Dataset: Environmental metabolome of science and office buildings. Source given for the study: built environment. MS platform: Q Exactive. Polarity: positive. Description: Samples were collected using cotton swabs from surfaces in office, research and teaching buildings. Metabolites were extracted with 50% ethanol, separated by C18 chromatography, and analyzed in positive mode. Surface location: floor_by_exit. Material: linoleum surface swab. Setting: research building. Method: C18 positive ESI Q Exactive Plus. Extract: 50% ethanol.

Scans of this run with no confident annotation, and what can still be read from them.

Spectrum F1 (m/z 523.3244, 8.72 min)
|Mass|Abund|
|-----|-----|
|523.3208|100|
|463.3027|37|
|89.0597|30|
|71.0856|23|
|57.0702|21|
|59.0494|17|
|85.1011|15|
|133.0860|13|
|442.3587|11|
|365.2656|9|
Tentative composition C27H48NaO8+. This scan alone may not settle the call.
Possible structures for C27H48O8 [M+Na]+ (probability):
2,3-diacetyloxypropyl 12-acetyloxyoctadecanoate, CCCCCCC(CCCCCCCCCCC(=O)OCC(COC(C)=O)OC(C)=O)OC(C)=O: 0.07
CCCCCCCC(CCCCCCCCCC(=O)OCC(COC(C)=O)OC(C)=O)OC(C)=O: 0.03
other: 0.90
Annotated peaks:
523.3208: precursor
463.3027: C25H44NaO6+ loss of C2H4O2
365.2656: C20H38NaO4+
85.1011: C6H13+
71.0856: C5H11+
59.0494: C3H7O+
57.0702: C4H9+

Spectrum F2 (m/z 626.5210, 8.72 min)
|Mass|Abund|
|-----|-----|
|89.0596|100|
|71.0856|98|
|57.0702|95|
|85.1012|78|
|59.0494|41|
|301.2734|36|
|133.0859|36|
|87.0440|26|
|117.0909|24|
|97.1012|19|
[M+NH4]+ of C33H68O9; a weak lead is CCCCCCCCCCCCCCOCC(C)OCC(C)OCC(C)OCCOCCOCCOCCOCCO or something close to it. Likely class: Organooxygen compounds.
Annotated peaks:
301.2734: C18H37O3+
117.0909: C6H13O2+
97.1012: C7H13+
87.0440: C4H7O2+
85.1012: C6H13+
71.0856: C5H11+
59.0494: C3H7O+
57.0702: C4H9+

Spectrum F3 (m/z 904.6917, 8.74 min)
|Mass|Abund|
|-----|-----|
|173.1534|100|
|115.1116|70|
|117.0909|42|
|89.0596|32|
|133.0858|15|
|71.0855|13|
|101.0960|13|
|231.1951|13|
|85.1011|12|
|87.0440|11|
Tentative composition C46H98NO15+.
Possible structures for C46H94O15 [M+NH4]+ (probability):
CCCCOCC(C)OCC(C)OCC(C)OCC(C)OCC(C)OCC(C)OCC(C)OCC(C)OCC(C)OCC(C)OCC(C)OCC(C)OCC(C)OCC(C)O: 0.43
CCCCOC(C)COC(C)COC(C)COC(C)COC(C)COC(C)COC(C)COC(C)COC(C)COC(C)COC(C)COC(C)COC(C)COC(C)CO: 0.09
other: 0.48
Annotated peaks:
231.1951: C13H27O3+
173.1534: C10H21O2+
117.0909: C6H13O2+
115.1116: C7H15O+
101.0960: C6H13O+
89.0596: C4H9O2+
87.0440: C4H7O2+
85.1011: C6H13+
71.0855: C5H11+

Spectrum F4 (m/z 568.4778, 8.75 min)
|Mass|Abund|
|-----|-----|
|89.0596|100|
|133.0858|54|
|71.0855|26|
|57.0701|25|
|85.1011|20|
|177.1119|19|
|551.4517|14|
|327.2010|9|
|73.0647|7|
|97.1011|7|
[M+NH4]+ of C30H62O8; a weak lead is CCCCCCCCCCCCCCCCOCCOCCOCCOCCOCCOCCOCCO or something close to it. Likely class: Organooxygen compounds.
Possible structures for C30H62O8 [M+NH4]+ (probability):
CCCCCCCCCCCCCCCCOCCOCCOCCOCCOCCOCCOCCO: 0.65
other: 0.35
Annotated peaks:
551.4517: C30H63O8+ loss of NH3
327.2010: C14H31O8+
97.1011: C7H13+
85.1011: C6H13+
73.0647: C4H9O+
71.0855: C5H11+
57.0701: C4H9+

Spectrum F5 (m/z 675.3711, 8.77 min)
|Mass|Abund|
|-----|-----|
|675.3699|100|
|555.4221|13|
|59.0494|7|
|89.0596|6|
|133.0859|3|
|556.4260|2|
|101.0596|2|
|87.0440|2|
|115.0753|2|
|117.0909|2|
Small ions: 117.0909 C6H13O2+, 115.0753 C6H11O2+, 101.0596 C5H9O2+, 89.0596 C4H9O2+, 87.0440 C4H7O2+, 59.0494 C3H7O+.

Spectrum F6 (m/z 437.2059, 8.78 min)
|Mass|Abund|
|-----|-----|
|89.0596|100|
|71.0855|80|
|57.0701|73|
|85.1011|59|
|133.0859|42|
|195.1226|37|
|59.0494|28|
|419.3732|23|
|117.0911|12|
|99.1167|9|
Tentative composition C18H39KO7P+. Another ion of the same compound would help confirm this.
Annotated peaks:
117.0911: C6H13O2+
99.1167: C7H15+
89.0596: C4H9O2+
85.1011: C6H13+
71.0855: C5H11+
59.0494: C3H7O+
57.0701: C4H9+

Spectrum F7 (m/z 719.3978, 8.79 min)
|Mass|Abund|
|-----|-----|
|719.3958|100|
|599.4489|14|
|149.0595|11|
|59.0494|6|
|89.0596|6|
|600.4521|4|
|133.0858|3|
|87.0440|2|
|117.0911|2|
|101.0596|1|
Small ions: 117.0911 C6H13O2+, 101.0596 C5H9O2+, 89.0596 C4H9O2+, 87.0440 C4H7O2+, 59.0494 C3H7O+.

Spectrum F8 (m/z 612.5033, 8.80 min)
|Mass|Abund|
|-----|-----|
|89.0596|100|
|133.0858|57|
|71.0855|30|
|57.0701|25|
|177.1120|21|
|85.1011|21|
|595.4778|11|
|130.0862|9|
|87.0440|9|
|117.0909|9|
[M+NH4]+ of C32H66O9; a weak lead is CCCCCCCCCCCCCCCCOCCOCCOCCOCCOCCOCCOCCOCCO or something close to it. Likely class: Organooxygen compounds.
Possible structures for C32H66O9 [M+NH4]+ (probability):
CCCCCCCCCCCCCCCCOCCOCCOCCOCCOCCOCCOCCOCCO: 0.68
other: 0.32
Annotated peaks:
595.4778: C32H67O9+ loss of NH3
117.0909: C6H13O2+
87.0440: C4H7O2+
85.1011: C6H13+
71.0855: C5H11+
57.0701: C4H9+

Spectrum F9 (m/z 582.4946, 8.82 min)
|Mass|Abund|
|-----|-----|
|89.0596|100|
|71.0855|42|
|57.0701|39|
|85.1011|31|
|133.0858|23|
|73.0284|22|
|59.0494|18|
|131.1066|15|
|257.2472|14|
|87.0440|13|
Likely formula C31H64O8 ([M+NH4]+, ion C31H68NO8+). Likely class: Organooxygen compounds.
Possible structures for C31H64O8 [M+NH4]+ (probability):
CCCCCCCCCCCCOCC(C)OCC(C)OCC(C)OCC(C)OCC(C)OCCOCCO: 0.09
CCCCCCCCCCCCCOCC(C)OCC(C)OCC(C)OCC(C)OCCOCCOCCO: 0.04
other: 0.87
Annotated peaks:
257.2472: C16H33O2+
131.1066: C7H15O2+
87.0440: C4H7O2+
85.1011: C6H13+
73.0284: C3H5O2+
71.0855: C5H11+
59.0494: C3H7O+
57.0701: C4H9+

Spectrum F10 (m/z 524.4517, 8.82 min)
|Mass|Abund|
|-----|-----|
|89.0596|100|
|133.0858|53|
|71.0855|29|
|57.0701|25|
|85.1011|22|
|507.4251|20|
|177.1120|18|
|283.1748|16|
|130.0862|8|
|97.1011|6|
[M+NH4]+ of C28H58O7; a weak lead is CCCCCCCCCCCCCCCCOCCOCCOCCOCCOCCOCCO or something close to it.
Possible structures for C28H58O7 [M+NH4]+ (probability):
CCCCCCCCCCCCCCCCOCCOCCOCCOCCOCCOCCO: 0.55
other: 0.45
Annotated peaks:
507.4251: C28H59O7+ loss of NH3
283.1748: C12H27O7+
97.1011: C7H13+
85.1011: C6H13+
71.0855: C5H11+
57.0701: C4H9+

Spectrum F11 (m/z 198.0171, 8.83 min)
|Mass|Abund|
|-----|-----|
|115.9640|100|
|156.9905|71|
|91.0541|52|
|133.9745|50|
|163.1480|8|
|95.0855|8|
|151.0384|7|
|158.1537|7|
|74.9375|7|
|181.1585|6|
Not annotated.

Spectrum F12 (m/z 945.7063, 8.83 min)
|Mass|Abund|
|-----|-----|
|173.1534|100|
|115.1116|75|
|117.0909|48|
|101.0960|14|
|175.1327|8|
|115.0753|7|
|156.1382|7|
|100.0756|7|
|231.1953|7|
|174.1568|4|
Small ions: 173.1534 C10H21O2+, 156.1382 C9H18NO+, 117.0909 C6H13O2+, 115.1116 C7H15O+, 115.0753 C6H11O2+, 101.0960 C6H13O+, 100.0756 C5H10NO+.

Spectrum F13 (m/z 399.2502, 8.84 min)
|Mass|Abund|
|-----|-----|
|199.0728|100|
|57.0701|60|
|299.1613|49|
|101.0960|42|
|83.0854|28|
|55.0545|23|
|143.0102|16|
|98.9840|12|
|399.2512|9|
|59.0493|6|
Likely Tri(butoxyethyl)phosphate, CCCCOCCOP(=O)(OCCOCCCC)OCCOCCCC (C18H39O7P, [M+H]+). Likely class: Organic phosphoric acids and derivatives.
Possible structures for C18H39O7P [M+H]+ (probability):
Tri(butoxyethyl)phosphate, CCCCOCCOP(=O)(OCCOCCCC)OCCOCCCC: 0.80
other: 0.20
Annotated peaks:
399.2512: precursor
299.1613: C12H28O6P+
199.0728: C6H16O5P+
143.0102: C2H8O5P+
101.0960: C6H13O+
98.9840: H4O4P+
83.0854: C6H11+
59.0493: C3H7O+
57.0701: C4H9+
55.0545: C4H7+

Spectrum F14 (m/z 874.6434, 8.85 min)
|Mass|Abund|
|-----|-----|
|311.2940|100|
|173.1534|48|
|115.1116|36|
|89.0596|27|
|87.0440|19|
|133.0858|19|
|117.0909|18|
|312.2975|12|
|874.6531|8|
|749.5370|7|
Tentative composition C44H92NO15+.
Possible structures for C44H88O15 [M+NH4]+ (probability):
CCCCCCCCCCCCCCCCCC(=O)OCCOCCOCCOCCOCCOCCOCCOCCOCCOCCOCCOCCOCCO (in silico): 0.20
other: 0.80
Annotated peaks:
874.6531: precursor
311.2940: C20H39O2+
173.1534: C10H21O2+
117.0909: C6H13O2+
115.1116: C7H15O+
89.0596: C4H9O2+
87.0440: C4H7O2+

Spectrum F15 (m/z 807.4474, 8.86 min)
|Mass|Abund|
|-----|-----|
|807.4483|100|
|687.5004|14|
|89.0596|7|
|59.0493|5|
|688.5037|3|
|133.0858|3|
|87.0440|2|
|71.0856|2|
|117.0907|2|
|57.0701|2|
Small ions: 117.0907 C6H13O2+, 89.0596 C4H9O2+, 87.0440 C4H7O2+, 71.0856 C5H11+, 59.0493 C3H7O+, 57.0701 C4H9+.
